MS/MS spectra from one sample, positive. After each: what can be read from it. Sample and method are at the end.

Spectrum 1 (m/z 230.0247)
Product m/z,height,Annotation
59.0611,1,C2H7N2+
69.0451,1,C3H5N2+
86.0606,1,
97.0289,1,
98.0604,1,
108.9842,1,
123.9950,2,C6H3ClN+
132.9609,2,C5H3Cl2+ (loss of C4H7N3)
152.0136,1,C7H5ClN2+•
159.9716,2,C6H4Cl2N+ (loss of C3H6N2)
164.0007,1,
171.9720,1,C7H4Cl2N+ (loss of C2H6N2)
172.9666,1,C6H3Cl2N2+ (loss of C3H7N)
182.0814,1,
186.9825,1,C7H5Cl2N2+ (loss of C2H5N)
194.0486,1,C9H9ClN3+ (loss of HCl)
194.0813,1,
212.0920,1,
212.9982,2,C9H7Cl2N2+ (loss of NH3)
213.1128,1,
230.0247,100,precursor
Result: [M+H]+ of C9H9Cl2N3, probably clonidine, Clc1cccc(Cl)c1N=C1NCCN1. Likely class: Benzene and substituted derivatives. (p = 0.80). Retention 56 s. Collision energy 57.
Chance of each structure for C9H9Cl2N3 [M+H]+: 80% clonidine, Clc1cccc(Cl)c1N=C1NCCN1 | 5% N-(2,3-dichlorophenyl)-4,5-dihydro-1H-imidazol-2-amine, Clc1cccc(NC2=NCCN2)c1Cl | 15% not listed

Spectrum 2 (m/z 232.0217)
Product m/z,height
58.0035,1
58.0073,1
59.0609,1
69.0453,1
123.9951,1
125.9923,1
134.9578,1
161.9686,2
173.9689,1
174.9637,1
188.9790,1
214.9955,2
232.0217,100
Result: Ion formula C9H10Cl2N3+; adduct and structure open. What was isolated is the M+2 isotope of that ion. Retention 56 s. Collision energy 57.

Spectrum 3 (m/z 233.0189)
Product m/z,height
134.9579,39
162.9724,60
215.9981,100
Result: Reads as inorganic or metal-containing ion. (p = 0.80) The spectrum may be mixed. Retention 59 s. Collision energy 57.

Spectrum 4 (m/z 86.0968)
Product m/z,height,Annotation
56.0502,12,C3H6N+ (loss of C2H6)
57.0579,26,
58.0659,12,C3H8N+ (loss of C2H4)
68.0500,5,
69.0340,24,
69.0704,52,C5H9+ (loss of NH3)
86.0968,100,precursor
Result: Ion C5H12N+, likely [M+H]+ of C5H11N; structure open. (p = 0.80). Retention 59 s. Collision energy 57.
Chance of each structure for C5H11N [M+H]+: 15% pentan-2-imine, CCCC(C)=N | 10% Piperidine, C1CCNCC1 | 75% not listed

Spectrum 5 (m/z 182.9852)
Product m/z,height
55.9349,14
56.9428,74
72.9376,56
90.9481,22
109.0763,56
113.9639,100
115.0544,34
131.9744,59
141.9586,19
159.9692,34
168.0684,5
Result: Reads as inorganic or metal-containing ion. (p = 0.80). Retention 60 s. Collision energy 57.

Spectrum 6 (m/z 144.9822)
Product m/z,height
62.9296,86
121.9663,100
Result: Reads as inorganic or metal-containing ion. (p = 0.80). Retention 60 s. Collision energy 57.

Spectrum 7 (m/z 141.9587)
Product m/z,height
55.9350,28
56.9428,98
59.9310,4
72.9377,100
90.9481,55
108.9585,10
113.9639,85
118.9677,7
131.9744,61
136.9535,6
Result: Reads as inorganic or metal-containing ion. (p = 0.80). Retention 61 s. Collision energy 57.

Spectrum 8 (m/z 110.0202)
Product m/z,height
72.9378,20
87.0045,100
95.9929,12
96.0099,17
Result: Probably not a sample metabolite as such: magnesium adduct ion, MgC2H4N3O+. A better scan would help confirm this. (p = 0.90). Retention 61 s. Collision energy 57.

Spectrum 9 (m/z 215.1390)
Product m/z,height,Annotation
51.0235,5,C4H3+
53.0391,10,C4H5+
54.0426,6,
56.0501,16,C3H6N+
69.0704,9,C5H9+
70.0657,18,C4H8N+
72.0813,5,C4H10N+
72.9375,8,
77.0392,5,C6H5+
78.0427,5,
86.0969,100,C5H12N+
95.0495,25,C6H7O+
96.0529,30,
102.0553,33,C4H8NO2+
105.0452,10,C6H5N2+
106.0485,11,
113.9640,4,
127.0868,7,C6H11N2O+ (loss of C4H8O2)
128.0904,10,
141.0006,18,
142.0041,23,
158.0270,14,
159.0306,20,
198.0956,22,
215.1400,9,precursor
Result: Ion C10H19N2O3+, likely [M+H]+ of C10H18N2O3; structure open. (p = 0.76). Retention 61 s. Collision energy 57.

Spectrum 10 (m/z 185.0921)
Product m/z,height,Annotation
57.9354,12,
58.9431,6,
60.0449,19,C2H6NO+
61.0288,4,C2H5O2+
66.0342,5,C4H4N+
70.0656,91,C4H8N+
93.0448,4,C5H5N2+ (loss of C3H8O3)
94.0527,7,
95.0609,14,C5H7N2+ (loss of C3H6O3)
97.0396,4,C4H5N2O+ (loss of C4H8O2)
98.0603,6,C5H8NO+ (loss of C3H5NO2)
105.0705,5,
107.0607,33,C6H7N2+ (loss of C2H6O3)
111.0555,9,C5H7N2O+ (loss of C3H6O2)
114.9561,4,
116.9721,20,
117.9799,16,
119.0606,17,C7H7N2+ (loss of CH6O3)
121.0761,31,C7H9N2+ (loss of CH2O2 + H2O)
123.0555,7,C6H7N2O+ (loss of C2H6O2)
131.0602,7,C8H7N2+ (loss of 3 H2O)
132.9666,5,
139.0865,11,C7H11N2O+ (loss of CH2O2)
149.0711,57,C8H9N2O+ (loss of 2 H2O)
157.0971,16,C7H13N2O2+ (loss of CO)
161.9695,6,
167.0815,41,C8H11N2O2+ (loss of H2O)
185.0918,100,precursor
Result: Tentatively O=C1NC(CO)C(=O)N2CCCC12 or a related isomer (C8H12N2O3, [M+H]+). (p = 0.58). Retention 63 s. Collision energy 57.
Chance of each structure for C8H12N2O3 [M+H]+: 58% O=C1NC(CO)C(=O)N2CCCC12 | 4% O=C1C(CO)NC(=O)N2CCCC12 | 38% not listed

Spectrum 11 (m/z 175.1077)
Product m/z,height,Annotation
69.0704,6,C5H9+
86.0968,100,C5H12N+ (loss of C2H3NO3)
129.1024,12,C6H13N2O+ (loss of CH2O2)
132.1021,19,C6H14NO2+ (loss of HNCO)
Result: Tentatively 2-(carbamoylamino)-3-methylpentanoic acid, CCC(C)C(NC(N)=O)C(=O)O or a related isomer (C7H14N2O3, [M+H]+). Likely class: Carboxylic acids and derivatives. (p = 0.51). Retention 63 s. Collision energy 57.
Chance of each structure for C7H14N2O3 [M+H]+: 40% 2-(carbamoylamino)-3-methylpentanoic acid, CCC(C)C(NC(N)=O)C(=O)O | 4% CC(C)CC(NC(N)=O)C(=O)O | 56% not listed

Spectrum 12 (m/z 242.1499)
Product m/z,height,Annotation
56.0501,9,C3H6N+
69.0704,17,C5H9+
84.0449,88,C4H6NO+
86.0969,83,C5H12N+
129.0659,19,C5H9N2O2+
197.1286,63,C10H17N2O2+ (loss of CH3NO)
225.1234,100,C11H17N2O3+ (loss of NH3)
242.1493,7,precursor
Result: Tentatively CC(C)CC1NC(=O)C(CCC(N)=O)NC1=O or a related isomer (C11H19N3O3, [M+H]+). Likely class: Carboxylic acids and derivatives. (p = 0.63). Retention 64 s. Collision energy 57.
Chance of each structure for C11H19N3O3 [M+H]+: 63% CC(C)CC1NC(=O)C(CCC(N)=O)NC1=O | 3% 3-(5-butan-2-yl-3,6-dioxopiperazin-2-yl)propanamide, CCC(C)C1NC(=O)C(CCC(N)=O)NC1=O (in silico) | 34% not listed

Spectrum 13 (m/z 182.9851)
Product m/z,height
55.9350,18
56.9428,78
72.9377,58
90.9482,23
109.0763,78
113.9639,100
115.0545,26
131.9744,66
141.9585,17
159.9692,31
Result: Reads as inorganic or metal-containing ion. (p = 0.80). Retention 64 s. Collision energy 57.

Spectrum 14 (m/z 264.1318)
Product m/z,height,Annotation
66.0311,1,C2H5NNa+
66.0344,1,C4H4N+
153.1044,1,
264.1320,100,precursor
Result: Tentatively CC(C)CC1NC(=O)C(CCC(N)=O)NC1=O or a related isomer (C11H19N3O3, [M+Na]+). Likely class: Carboxylic acids and derivatives. Another ion of the same compound would help confirm this. (p = 0.59). Retention 64 s. Collision energy 57.

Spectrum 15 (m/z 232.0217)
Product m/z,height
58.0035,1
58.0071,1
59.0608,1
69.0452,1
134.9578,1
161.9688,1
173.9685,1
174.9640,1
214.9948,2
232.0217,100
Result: Ion formula C9H10Cl2N3+; adduct and structure open. What was isolated is the M+2 isotope of that ion. Retention 65 s. Collision energy 57.

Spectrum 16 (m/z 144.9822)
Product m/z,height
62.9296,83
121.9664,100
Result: Reads as inorganic or metal-containing ion. (p = 0.80). Retention 67 s. Collision energy 57.

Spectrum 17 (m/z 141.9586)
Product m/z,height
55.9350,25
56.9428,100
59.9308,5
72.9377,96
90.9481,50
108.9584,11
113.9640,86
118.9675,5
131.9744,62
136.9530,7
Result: Reads as inorganic or metal-containing ion. (p = 0.80). Retention 67 s. Collision energy 57.

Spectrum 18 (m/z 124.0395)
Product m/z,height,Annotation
53.0392,3,C4H5+ (loss of C2HNO2)
78.0344,3,C5H4N+ (loss of CH2O2)
79.0420,1,
80.0499,24,C5H6N+ (loss of CO2)
83.0609,13,
96.0448,20,C5H6NO+ (loss of CO)
107.0610,3,
124.0395,100,precursor
Result: [M+H]+ of C6H5NO2, probably nicotinic acid, O=C(O)c1cccnc1. Likely class: Pyridines and derivatives. (p = 0.72) The spectrum may be mixed. Retention 68 s. Collision energy 57.
Chance of each structure for C6H5NO2 [M+H]+: 72% nicotinic acid, O=C(O)c1cccnc1 | 7% Isonicotinic acid, O=C(O)c1ccncc1 | 3% 1,4-dihydrofuro[3,4-b]pyrrol-6-one, O=C1OCc2cc[nH]c21 | 18% not listed

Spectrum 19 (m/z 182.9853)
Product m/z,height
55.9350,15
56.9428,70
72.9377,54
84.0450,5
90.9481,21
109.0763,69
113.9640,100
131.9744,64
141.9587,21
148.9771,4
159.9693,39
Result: Reads as inorganic or metal-containing ion. (p = 0.80). Retention 68 s. Collision energy 57.

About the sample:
Instrument: Thermo Q Exactive HF hybrid Orbitrap
Preparation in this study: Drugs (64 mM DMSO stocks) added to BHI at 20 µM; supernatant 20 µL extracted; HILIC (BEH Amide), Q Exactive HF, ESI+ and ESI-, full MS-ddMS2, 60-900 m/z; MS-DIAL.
Run details: material: bacterial growth medium; treatment: Clonidinehydrochloride; medium: Brain Heart Infusion; run type: medium control; dose: 20 µM
Data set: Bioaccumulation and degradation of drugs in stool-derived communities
